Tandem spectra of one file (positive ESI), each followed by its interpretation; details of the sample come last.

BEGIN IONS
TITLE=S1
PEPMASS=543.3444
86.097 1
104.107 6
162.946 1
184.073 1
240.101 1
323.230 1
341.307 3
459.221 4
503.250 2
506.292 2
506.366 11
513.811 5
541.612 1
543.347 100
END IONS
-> By mass alone: 104.107 C5H14NO+, 86.097 C5H12N+. Formula: undetermined. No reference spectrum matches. RT = 143 s

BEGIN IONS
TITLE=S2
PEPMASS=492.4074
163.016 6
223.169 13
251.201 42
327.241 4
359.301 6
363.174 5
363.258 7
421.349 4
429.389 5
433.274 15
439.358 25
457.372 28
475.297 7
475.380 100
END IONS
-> Mass differences fit NH3 to 475.380. Peaks explained: 475.380 C30H51O4+, 439.358 C30H47O2+, 251.201 C16H27O2+, 223.169 C14H23O2+. Ion C30H54NO4+, likely [M+NH4]+ of C30H50O4; structure open. RT = 133 s

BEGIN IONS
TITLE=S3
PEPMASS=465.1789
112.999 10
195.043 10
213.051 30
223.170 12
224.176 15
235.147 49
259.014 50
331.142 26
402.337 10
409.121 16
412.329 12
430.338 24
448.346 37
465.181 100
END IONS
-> Formula: undetermined. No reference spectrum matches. RT = 117 s

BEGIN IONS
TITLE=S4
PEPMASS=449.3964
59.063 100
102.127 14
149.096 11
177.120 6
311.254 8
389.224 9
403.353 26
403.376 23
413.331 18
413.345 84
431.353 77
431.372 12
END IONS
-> Mass differences fit C2H6O to 403.353. Composition C24H53N2O5+; not identified further. Another ion of the same compound would help confirm this. RT = 158 s

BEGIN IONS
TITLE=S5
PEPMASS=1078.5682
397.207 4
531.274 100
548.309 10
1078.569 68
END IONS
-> Tentative composition C66H80NO12+. Another ion of the same compound would help confirm this. Much of the strong signal is not assigned to this ion. RT = 160 s

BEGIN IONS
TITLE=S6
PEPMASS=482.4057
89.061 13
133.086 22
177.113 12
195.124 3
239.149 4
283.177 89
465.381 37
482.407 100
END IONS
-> Ion C25H56NO7+, likely [M+NH4]+ of C25H52O7; structure open. RT = 125 s

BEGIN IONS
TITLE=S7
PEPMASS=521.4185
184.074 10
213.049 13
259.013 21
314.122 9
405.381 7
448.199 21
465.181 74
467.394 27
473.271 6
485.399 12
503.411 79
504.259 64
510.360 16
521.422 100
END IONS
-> Peaks explained: 503.411 C32H55O4+, 485.399 C32H53O3+. Tentative composition C32H57O5+. RT = 122 s

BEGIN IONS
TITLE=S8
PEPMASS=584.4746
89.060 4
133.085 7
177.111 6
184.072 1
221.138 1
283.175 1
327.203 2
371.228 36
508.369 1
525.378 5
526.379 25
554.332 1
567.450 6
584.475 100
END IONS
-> Fragment formulas: 371.228 C16H35O9+, 177.111 C8H17O4+, 133.085 C6H13O3+. [M+NH4]+ of C30H62O9; a weak lead is CCCCCCCCCCCCCCOCCOCCOCCOCCOCCOCCOCCOCCO or something close to it. Class: Organooxygen compounds. RT = 141 s.
Structure candidates for C30H62O9 [M+NH4]+, most likely first: CCCCCCCCCCCCCCOCCOCCOCCOCCOCCOCCOCCOCCO 0.39 | CCCCCCCCCCCCC(C)OCCOCCOCCOCCOCCOCCOCCOCCO (in silico) 0.05 | none of these 0.56

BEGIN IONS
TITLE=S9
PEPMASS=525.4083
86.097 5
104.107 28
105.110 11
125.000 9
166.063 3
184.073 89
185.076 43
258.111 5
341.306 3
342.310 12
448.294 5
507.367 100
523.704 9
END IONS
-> By mass alone: 104.107 C5H14NO+, 86.097 C5H12N+. Formula: undetermined. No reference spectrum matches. RT = 143 s

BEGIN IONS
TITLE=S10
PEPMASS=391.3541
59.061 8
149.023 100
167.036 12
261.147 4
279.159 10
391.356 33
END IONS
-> Composition C21H47N2O4+; not identified further. Another ion of the same compound would help confirm this. RT = 137 s

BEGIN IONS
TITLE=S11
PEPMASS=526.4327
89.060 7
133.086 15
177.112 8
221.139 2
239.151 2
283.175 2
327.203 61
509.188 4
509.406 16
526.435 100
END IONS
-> Peaks explained: 509.406 C27H57O8+, 283.175 C12H27O7+. Ion C27H60NO8+, likely [M+NH4]+ of C27H56O8; structure open. RT = 117 s

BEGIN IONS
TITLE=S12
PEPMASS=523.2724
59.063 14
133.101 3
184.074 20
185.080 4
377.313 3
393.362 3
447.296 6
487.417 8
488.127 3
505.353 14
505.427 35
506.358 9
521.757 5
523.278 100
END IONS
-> By mass alone: 133.101 C10H13+. Formula: undetermined. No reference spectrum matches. RT = 140 s

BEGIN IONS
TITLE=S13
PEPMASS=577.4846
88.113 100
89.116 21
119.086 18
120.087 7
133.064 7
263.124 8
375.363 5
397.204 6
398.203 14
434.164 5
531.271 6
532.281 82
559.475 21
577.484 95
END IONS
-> Tentative composition C36H65O5+. A better scan would help confirm this. RT = 128 s

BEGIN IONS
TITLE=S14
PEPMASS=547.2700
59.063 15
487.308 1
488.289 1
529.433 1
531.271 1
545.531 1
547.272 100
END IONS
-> Tentative composition C25H45N2O7P2+. Another ion of the same compound would help confirm this. RT = 126 s

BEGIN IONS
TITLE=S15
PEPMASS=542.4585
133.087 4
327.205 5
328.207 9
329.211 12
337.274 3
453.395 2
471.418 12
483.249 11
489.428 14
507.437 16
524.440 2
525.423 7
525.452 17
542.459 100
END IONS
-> By mass alone: 133.087 C6H13O3+. Formula: undetermined. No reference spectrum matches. RT = 149 s

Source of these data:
Run type: pooled QC
Method: reversed-phase LC-MS positive mode QTOF
Project: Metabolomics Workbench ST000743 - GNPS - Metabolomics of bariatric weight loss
